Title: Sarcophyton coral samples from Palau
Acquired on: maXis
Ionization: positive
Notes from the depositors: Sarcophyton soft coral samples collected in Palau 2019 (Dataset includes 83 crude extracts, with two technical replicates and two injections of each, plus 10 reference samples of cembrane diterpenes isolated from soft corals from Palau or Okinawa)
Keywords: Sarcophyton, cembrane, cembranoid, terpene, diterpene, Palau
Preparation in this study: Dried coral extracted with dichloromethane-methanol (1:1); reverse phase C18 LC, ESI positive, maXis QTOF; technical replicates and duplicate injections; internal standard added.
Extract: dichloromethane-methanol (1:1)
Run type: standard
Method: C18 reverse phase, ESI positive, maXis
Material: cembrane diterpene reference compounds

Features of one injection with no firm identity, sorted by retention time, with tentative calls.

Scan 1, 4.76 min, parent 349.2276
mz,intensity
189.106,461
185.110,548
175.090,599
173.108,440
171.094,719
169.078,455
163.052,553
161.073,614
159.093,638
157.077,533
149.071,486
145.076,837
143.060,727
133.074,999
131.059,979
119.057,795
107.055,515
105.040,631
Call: Tentative composition C23H29N2O+. Another ion of the same compound would help confirm this. Some main peaks are unassigned, so the spectrum may be mixed.

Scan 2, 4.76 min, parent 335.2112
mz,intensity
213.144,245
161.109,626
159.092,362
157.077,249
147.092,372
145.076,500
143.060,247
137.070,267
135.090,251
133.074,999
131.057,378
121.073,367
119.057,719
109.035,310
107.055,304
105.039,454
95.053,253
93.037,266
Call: Fragments with one fitting formula: 147.092 C9H11N2+, 145.076 C9H9N2+, 143.060 C9H7N2+.

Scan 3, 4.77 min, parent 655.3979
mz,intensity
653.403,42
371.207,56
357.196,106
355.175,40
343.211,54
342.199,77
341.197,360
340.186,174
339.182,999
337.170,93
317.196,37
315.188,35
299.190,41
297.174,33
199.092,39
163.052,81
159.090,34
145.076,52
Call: Tentative composition C40H56NaO6+.

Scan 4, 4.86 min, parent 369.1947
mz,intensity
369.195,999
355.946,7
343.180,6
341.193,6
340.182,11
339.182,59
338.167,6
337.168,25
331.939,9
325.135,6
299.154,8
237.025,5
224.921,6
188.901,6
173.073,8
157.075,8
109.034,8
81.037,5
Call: Neutral losses: CH2O to 339.182, CH4O to 337.168.

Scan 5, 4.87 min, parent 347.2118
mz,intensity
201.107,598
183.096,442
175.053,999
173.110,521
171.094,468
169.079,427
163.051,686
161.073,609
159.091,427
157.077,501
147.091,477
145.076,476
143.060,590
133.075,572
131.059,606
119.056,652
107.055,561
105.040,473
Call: Fragments with one fitting formula: 147.091 C9H11N2+, 145.076 C9H9N2+, 143.060 C9H7N2+.

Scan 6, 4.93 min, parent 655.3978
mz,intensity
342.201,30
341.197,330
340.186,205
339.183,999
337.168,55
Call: Tentative composition C40H56NaO6+.

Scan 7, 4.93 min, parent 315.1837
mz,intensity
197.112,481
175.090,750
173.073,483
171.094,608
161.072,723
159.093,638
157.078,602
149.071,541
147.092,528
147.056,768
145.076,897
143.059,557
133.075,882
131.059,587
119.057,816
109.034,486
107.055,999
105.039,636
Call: Fragments with one fitting formula: 147.092 C9H11N2+, 145.076 C9H9N2+.

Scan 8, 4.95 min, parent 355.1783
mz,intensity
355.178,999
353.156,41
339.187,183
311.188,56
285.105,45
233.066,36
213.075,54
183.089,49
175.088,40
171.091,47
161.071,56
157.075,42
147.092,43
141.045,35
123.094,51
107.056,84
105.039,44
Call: Neutral losses: CO2 to 311.188. Fragments with one fitting formula: 141.045 C9H5N2+.
